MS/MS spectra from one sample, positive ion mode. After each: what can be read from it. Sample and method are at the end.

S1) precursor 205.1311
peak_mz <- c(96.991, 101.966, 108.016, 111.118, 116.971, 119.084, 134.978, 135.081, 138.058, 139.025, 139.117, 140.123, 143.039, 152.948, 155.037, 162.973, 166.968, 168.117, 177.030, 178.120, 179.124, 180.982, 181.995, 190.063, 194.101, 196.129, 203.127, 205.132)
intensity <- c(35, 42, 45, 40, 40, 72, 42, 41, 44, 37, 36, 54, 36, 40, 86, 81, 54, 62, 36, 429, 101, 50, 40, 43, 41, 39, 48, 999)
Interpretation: The ion is C10H18N2NaO+. A better scan would help confirm this. RT = 3.2 min

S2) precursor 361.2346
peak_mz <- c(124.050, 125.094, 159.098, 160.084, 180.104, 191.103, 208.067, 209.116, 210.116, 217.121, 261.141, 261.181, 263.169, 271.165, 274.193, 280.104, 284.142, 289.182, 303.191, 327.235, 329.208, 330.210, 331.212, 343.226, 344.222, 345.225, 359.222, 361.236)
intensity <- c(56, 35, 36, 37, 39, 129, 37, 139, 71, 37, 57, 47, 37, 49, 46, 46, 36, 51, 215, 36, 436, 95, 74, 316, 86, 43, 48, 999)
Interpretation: Ion formula probably C22H33O4+. A better scan would help confirm this. Estimated probability 0.69. RT = 4.2 min.
Peaks: 209.116 = C12H17O3+ (loss of C10H16O); 217.121 = C14H17O2+ (loss of C8H16O2); 289.182 = C18H25O3+ (loss of C4H8O); 329.208 = C21H29O3+ (loss of CH4O); 343.226 = C22H31O3+ (loss of H2O); 361.236 = precursor

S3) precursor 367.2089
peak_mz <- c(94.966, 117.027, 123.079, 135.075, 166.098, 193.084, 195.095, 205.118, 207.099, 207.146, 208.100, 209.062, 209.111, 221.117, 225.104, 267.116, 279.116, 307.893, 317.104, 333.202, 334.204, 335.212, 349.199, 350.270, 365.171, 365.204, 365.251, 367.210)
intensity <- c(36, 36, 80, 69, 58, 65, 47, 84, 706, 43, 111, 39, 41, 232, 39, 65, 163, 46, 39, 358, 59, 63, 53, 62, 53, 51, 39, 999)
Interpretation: A weak lead: FA 18:2;O4, C18H32O6, [M+Na]+. Estimated probability 0.51. RT = 4.4 min.
Peaks: 205.118 = C11H18NaO2+ (loss of C7H14O4); 207.099 = C10H16NaO3+ (loss of C8H16O3); 221.117 = C11H18NaO3+ (loss of C7H14O3); 349.199 = C18H30NaO5+ (loss of H2O)

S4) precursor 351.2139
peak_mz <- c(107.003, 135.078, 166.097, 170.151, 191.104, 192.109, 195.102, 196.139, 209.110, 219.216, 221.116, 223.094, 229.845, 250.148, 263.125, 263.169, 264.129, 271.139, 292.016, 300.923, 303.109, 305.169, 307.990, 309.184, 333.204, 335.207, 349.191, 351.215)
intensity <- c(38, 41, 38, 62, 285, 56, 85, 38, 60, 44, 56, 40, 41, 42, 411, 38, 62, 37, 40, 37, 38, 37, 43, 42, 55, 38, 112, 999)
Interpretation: Ion formula probably C18H32NaO5+. Another ion of the same compound would help confirm this. Estimated probability 0.54. RT = 5.3 min.
Peaks: 135.078 = C7H12NaO+; 195.102 = C11H15O3+ (loss of C7H17NaO2); 221.116 = C11H18NaO3+ (loss of C7H14O2); 223.094 = C10H16NaO4+ (loss of C8H16O); 263.125 = C13H20NaO4+ (loss of C5H12O); 305.169 = C16H26NaO4+ (loss of C2H6O); 333.204 = C18H30NaO4+ (loss of H2O); 351.215 = precursor

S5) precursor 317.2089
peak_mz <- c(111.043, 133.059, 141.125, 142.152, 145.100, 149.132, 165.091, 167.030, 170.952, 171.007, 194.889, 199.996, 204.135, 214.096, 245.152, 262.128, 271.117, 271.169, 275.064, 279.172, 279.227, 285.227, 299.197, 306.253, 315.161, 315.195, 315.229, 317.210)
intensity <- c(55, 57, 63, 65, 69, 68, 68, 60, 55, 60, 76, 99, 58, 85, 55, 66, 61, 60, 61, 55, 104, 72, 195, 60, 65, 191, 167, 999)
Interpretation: Ion formula probably C20H29O3+. A better scan would help confirm this. RT = 5.6 min

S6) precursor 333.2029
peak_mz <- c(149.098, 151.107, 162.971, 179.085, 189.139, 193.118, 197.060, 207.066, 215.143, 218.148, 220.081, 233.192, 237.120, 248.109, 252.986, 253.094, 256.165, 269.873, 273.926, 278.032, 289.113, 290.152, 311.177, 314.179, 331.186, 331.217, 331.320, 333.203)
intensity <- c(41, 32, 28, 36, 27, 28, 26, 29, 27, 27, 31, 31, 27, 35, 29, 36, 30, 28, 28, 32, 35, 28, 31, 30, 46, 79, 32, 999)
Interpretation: Ion formula probably C18H30NaO4+. A better scan would help confirm this. RT = 5.7 min

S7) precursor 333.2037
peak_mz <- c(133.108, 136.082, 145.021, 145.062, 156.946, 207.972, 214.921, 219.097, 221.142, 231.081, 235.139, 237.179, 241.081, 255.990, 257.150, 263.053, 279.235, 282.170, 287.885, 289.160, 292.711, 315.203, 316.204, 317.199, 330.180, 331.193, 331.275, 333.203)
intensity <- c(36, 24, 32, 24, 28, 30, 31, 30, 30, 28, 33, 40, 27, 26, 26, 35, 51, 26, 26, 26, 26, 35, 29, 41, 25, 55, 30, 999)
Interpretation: Ion formula probably C18H30NaO4+. A better scan would help confirm this. RT = 5.7 min

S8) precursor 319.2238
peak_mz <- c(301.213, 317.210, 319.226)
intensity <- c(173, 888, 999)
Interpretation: Ion formula probably C18H32NaO3+. Another ion of the same compound would help confirm this. RT = 6.2 min

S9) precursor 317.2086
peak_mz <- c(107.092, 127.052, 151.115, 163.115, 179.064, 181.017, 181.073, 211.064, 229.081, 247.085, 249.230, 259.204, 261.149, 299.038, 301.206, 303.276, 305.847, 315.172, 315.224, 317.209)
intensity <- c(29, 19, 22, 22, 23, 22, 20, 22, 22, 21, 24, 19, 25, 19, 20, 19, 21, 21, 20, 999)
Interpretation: Ion formula probably C20H29O3+. A better scan would help confirm this. RT = 6.4 min

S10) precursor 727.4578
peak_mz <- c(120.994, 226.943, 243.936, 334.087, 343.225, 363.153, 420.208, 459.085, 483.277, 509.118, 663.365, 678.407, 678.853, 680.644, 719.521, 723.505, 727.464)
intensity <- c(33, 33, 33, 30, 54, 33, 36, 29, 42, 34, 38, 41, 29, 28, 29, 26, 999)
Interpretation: Ion formula probably C38H62N4NaO8+. The selected precursor is its M+2 isotope peak. Estimated probability 0.53. RT = 6.8 min

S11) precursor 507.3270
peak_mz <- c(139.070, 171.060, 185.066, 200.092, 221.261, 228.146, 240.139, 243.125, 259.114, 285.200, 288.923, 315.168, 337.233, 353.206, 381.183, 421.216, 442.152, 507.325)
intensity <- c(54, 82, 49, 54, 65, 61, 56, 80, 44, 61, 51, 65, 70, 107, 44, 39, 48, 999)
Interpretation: Ion formula probably C27H48NaO7+. Another ion of the same compound would help confirm this. RT = 6.9 min

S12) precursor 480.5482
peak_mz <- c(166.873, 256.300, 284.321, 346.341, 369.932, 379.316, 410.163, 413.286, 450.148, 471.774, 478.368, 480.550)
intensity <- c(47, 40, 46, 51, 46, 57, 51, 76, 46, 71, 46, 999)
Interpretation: Ion formula probably C33H70N+. A better scan would help confirm this. RT = 10.5 min

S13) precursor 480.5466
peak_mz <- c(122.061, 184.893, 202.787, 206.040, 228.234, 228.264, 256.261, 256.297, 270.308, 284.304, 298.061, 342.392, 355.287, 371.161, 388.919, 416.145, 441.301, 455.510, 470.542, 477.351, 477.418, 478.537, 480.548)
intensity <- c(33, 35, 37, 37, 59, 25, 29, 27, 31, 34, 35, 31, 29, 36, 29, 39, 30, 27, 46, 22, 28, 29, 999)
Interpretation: Ion formula probably C33H70N+. A better scan would help confirm this. RT = 11.0 min

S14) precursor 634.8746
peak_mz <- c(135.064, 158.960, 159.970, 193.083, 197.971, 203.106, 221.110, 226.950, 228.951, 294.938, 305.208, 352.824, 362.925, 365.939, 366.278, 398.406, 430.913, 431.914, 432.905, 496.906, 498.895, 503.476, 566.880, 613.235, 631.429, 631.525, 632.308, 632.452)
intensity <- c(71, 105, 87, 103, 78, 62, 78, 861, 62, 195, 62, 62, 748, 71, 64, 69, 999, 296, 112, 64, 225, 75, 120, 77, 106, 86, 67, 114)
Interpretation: Likely inorganic or metal-containing ion. Estimated probability 0.80. RT = 11.2 min

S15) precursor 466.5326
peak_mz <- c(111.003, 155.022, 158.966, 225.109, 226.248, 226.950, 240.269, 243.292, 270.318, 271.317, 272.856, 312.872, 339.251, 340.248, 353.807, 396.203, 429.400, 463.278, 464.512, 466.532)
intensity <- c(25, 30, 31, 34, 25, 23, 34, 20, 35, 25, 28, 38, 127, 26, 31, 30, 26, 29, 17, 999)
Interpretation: Ion formula probably C32H68N+. A better scan would help confirm this. RT = 11.5 min

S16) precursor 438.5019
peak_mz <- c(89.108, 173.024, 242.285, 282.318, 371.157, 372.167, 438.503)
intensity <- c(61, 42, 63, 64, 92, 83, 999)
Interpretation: Ion formula probably C30H64N+. RT = 11.6 min

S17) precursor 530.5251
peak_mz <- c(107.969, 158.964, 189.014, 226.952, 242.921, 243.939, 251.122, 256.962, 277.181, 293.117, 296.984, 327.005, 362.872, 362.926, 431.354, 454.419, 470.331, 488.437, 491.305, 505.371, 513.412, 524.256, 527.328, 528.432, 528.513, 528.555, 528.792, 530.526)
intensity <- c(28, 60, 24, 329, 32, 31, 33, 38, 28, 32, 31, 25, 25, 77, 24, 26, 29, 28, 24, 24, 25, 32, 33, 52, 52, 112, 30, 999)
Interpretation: Ion formula probably C34H69NNaO+. Another ion of the same compound would help confirm this. RT = 11.7 min

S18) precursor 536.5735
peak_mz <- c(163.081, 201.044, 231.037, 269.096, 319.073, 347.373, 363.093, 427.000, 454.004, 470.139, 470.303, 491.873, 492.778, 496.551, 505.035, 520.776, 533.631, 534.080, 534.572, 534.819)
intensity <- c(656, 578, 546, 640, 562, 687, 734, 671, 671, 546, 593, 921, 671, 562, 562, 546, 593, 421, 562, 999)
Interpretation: Ion formula probably C36H74NO+. A better scan would help confirm this. RT = 12.3 min

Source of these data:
Source: Cyanobacteria
Mass spectrometer: maXis
Preparation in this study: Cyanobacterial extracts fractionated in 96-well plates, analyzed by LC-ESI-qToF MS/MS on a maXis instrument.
Method: LC-ESI-qToF MS/MS, maXis
Study: Cyanobacteria
Accession: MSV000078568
